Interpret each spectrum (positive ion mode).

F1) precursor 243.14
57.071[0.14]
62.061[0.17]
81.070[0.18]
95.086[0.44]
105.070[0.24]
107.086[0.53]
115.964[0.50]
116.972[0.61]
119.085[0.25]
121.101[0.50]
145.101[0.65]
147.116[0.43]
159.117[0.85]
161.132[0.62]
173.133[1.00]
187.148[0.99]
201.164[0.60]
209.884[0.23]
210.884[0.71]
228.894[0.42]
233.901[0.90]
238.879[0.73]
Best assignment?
Small ions: 173.133 C13H17+, 159.117 C12H15+, 107.086 C8H11+, 105.070 C8H9+, 95.086 C7H11+, 81.070 C6H9+. It comes off at 5.4 min.

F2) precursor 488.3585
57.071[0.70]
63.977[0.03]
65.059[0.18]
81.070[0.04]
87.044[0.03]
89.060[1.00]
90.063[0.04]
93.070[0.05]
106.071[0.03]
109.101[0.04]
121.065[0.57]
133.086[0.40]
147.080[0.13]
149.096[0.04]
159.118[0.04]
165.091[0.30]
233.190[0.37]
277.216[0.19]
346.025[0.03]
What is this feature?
Small ions: 121.065 C8H9O+, 89.060 C4H9O2+. Commonly read as 89.060 (polyethylene glycol unit), though other structures fit. It comes off at 6.0 min.

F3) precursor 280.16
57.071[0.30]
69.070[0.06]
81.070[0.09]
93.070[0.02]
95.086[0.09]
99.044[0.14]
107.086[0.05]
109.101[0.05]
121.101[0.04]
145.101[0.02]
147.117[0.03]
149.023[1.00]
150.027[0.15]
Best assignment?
Small ions: 81.070 C6H9+, 69.070 C5H9+. It comes off at 6.1 min.

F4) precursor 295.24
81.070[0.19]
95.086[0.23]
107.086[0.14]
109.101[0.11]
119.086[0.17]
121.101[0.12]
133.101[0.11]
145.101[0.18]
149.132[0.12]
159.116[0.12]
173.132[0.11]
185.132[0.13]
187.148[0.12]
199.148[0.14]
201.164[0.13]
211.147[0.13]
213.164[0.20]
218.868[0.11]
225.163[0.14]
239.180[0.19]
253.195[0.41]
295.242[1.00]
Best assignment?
Small ions: 173.132 C13H17+, 149.132 C11H17+, 145.101 C11H13+, 119.086 C9H11+, 109.101 C8H13+, 107.086 C8H11+, 95.086 C7H11+, 81.070 C6H9+. It comes off at 6.3 min.

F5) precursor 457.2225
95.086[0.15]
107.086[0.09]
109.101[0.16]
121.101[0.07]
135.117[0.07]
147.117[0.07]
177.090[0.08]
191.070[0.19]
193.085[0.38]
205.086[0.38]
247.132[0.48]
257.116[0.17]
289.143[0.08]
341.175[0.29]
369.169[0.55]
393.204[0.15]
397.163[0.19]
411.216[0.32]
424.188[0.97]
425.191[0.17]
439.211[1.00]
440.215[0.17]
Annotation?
Small ions: 147.117 C11H15+, 109.101 C8H13+, 107.086 C8H11+, 95.086 C7H11+. It comes off at 6.4 min.

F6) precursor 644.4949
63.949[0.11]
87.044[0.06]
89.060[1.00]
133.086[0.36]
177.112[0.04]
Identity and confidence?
Small ions: 89.060 C4H9O2+, 87.044 C4H7O2+. Commonly read as 89.060 (polyethylene glycol unit), though other structures fit. It comes off at 6.6 min.

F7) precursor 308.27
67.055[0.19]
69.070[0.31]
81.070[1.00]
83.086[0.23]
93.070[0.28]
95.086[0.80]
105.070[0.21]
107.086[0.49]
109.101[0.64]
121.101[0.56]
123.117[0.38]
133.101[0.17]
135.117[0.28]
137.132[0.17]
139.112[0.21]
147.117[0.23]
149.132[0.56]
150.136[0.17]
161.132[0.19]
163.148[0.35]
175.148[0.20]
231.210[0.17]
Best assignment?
Small ions: 163.148 C12H19+, 161.132 C12H17+, 149.132 C11H17+, 147.117 C11H15+, 139.112 C9H15O+, 137.132 C10H17+, 123.117 C9H15+, 109.101 C8H13+, 107.086 C8H11+, 105.070 C8H9+, 95.086 C7H11+, 93.070 C7H9+, 83.086 C6H11+, 81.070 C6H9+, 69.070 C5H9+. It comes off at 6.7 min.

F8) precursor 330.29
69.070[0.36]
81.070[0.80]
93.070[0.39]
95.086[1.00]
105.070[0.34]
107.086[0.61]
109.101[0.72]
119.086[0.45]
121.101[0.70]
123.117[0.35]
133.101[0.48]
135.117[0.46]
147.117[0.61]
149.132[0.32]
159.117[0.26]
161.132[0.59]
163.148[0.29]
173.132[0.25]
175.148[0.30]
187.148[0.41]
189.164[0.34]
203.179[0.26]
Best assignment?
Small ions: 163.148 C12H19+, 161.132 C12H17+, 159.117 C12H15+, 149.132 C11H17+, 147.117 C11H15+, 123.117 C9H15+, 119.086 C9H11+, 109.101 C8H13+, 107.086 C8H11+, 105.070 C8H9+, 95.086 C7H11+, 93.070 C7H9+, 81.070 C6H9+, 69.070 C5H9+. It comes off at 6.9 min.

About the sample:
Source: Euphorbiaceae
Acquired on: Q-Exactive Plus
Study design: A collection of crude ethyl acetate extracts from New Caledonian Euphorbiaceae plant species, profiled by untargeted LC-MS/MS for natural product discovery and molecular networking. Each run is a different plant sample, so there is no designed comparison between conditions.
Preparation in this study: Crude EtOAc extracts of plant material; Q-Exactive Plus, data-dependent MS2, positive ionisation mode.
Material: plant crude extract
Setting: New Caledonia
Extract: ethyl acetate
Method: Q-Exactive Plus, ddMS2, positive mode
Project: New Caledonian Euphorbiaceae part1
MassIVE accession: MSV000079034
